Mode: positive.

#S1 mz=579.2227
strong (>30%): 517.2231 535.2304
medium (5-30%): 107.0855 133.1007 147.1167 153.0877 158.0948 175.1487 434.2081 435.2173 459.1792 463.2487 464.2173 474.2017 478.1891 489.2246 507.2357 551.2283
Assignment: Precursor loses CO to 551.2283, CO2 to 535.2304. By mass alone: 147.1167 C11H15+, 133.1007 C10H13+, 107.0855 C8H11+. Formula: undetermined. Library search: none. It comes off at 821 s.

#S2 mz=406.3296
strong (>30%): 107.0848 [C8H11+] 109.1012 [C8H13+] 121.1000 [C9H13+] 147.1164 [C11H15+]
medium (5-30%): 105.0694 [C8H9+] 109.0641 [C7H9O+] 111.0059 [C5H3O3+] 113.0249 119.0840 [C9H11+] 124.1177 131.0853 [C10H11+] 132.0887 135.0788 [C9H11O+] 135.1182 143.0847 [C11H11+] 214.1643 236.2008 [C15H26NO+] 294.2271
Assignment: Tentative composition C25H44NO3+. Another ion of the same compound would help confirm this. Estimated probability 0.68. It comes off at 821 s.

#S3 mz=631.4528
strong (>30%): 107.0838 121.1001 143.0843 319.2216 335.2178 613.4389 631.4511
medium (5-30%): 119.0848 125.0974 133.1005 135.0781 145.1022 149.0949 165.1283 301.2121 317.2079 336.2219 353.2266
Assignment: Precursor loses H2O to 613.4389. By mass alone: 133.1005 C10H13+. Formula: undetermined. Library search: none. It comes off at 822 s.

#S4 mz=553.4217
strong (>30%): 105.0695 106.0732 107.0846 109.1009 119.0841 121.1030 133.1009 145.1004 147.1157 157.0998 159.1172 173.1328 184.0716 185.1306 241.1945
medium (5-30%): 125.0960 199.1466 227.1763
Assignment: By mass alone: 173.1328 C13H17+, 159.1172 C12H15+, 133.1009 C10H13+, 109.1009 C8H13+, 105.0695 C8H9+. Tentative formulas, best first: C31H57N2O6+ 0.33. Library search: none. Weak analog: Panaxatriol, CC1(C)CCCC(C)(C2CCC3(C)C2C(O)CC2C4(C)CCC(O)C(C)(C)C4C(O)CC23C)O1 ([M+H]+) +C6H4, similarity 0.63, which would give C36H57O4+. It comes off at 822 s.

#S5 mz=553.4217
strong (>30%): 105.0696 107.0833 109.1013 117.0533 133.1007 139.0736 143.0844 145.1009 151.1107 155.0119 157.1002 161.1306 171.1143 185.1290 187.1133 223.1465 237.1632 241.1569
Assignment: By mass alone: 145.1009 C11H13+, 133.1007 C10H13+, 117.0533 C5H9O3+, 109.1013 C8H13+, 105.0696 C8H9+. Formula: undetermined. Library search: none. It comes off at 823 s.

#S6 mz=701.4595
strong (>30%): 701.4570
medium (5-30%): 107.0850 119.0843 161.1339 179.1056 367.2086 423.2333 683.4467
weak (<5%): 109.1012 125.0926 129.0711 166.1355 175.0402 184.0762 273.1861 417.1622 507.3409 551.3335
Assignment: Precursor loses H2O to 683.4467. By mass alone: 109.1012 C8H13+, 107.0850 C8H11+. Tentative formulas, best first: C43H59F2N4O2+ 0.19. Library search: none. It comes off at 824 s.

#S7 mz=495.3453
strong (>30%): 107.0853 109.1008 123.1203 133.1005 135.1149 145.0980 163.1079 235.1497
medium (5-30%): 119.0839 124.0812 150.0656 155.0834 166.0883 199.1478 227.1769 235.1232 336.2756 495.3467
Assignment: By mass alone: 133.1005 C10H13+, 109.1008 C8H13+, 107.0853 C8H11+. Formula: undetermined. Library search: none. It comes off at 824 s.

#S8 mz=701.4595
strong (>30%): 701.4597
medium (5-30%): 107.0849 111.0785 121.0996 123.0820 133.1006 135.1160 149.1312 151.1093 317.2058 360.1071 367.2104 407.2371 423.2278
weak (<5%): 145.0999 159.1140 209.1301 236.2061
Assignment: By mass alone: 133.1006 C10H13+, 107.0849 C8H11+. Tentative formulas, best first: C43H59F2N4O2+ 0.20. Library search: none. It comes off at 825 s.

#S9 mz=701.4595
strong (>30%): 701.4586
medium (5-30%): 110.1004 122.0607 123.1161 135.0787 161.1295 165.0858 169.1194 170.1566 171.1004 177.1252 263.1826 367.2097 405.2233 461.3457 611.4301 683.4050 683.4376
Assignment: By mass alone: 122.0607 C7H8NO+. Formula: undetermined. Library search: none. It comes off at 828 s.

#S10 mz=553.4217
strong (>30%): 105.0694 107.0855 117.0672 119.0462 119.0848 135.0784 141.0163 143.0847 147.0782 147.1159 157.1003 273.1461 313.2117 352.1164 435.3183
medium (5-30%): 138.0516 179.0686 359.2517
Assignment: By mass alone: 107.0855 C8H11+, 105.0694 C8H9+. Formula: undetermined. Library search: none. It comes off at 834 s.

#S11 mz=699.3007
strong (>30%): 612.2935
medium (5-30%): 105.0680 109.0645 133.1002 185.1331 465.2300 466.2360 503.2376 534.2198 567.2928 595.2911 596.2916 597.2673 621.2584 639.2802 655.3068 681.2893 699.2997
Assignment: Precursor loses CO2 to 655.3068, C2H4O2 to 639.2802. Formula: undetermined. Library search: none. It comes off at 834 s.

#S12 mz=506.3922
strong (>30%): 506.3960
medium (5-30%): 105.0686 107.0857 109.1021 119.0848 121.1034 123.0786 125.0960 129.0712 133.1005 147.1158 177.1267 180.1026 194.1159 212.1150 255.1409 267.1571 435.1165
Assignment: By mass alone: 133.1005 C10H13+, 109.1021 C8H13+, 107.0857 C8H11+. Formula: undetermined. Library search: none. It comes off at 835 s.

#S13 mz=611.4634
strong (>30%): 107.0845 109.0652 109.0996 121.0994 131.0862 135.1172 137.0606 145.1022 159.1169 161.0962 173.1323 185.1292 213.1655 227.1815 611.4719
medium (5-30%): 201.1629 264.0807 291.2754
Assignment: By mass alone: 173.1323 C13H17+, 159.1169 C12H15+, 135.1172 C10H15+, 131.0862 C10H11+, 109.0652 C7H9O+. Formula: undetermined. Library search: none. It comes off at 836 s.

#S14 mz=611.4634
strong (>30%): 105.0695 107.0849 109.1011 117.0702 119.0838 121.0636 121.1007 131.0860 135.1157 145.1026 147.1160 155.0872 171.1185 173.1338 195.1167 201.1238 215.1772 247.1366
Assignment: By mass alone: 131.0860 C10H11+, 121.1007 C9H13+, 117.0702 C9H9+, 109.1011 C8H13+, 105.0695 C8H9+. Formula: undetermined. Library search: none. It comes off at 837 s.

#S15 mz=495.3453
strong (>30%): 103.0533 [C8H7+] 105.0674 107.0849 [C8H11+] 121.0657 [C8H9O+] 121.1003 [C9H13+] 135.1146 147.1167 [C11H15+] 149.0599 [C9H9O2+] 151.0715 [C7H12NaO2+] 159.1175 [C12H15+] 173.1328 [C13H17+] 477.2906 495.3428 [C30H48NaO4+ (precursor)]
medium (5-30%): 109.1012 [C8H13+] 111.0780 [C5H12NaO+] 115.0520 123.0788 226.0979
Assignment: Tentative composition C30H48NaO4+. Another ion of the same compound would help confirm this. Estimated probability 0.84. It comes off at 838 s.

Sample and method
Species: Oldenlandia diffusa
MS platform: 6545 Q-TOF LC/MS
Preparation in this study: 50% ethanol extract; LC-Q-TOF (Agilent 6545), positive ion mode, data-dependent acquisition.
Material: herbal medicine (traditional Chinese medicine) extract
Extract: 50% ethanol
Title: TCM BHSSC 50% EtOH extract Positive ion data
Accession: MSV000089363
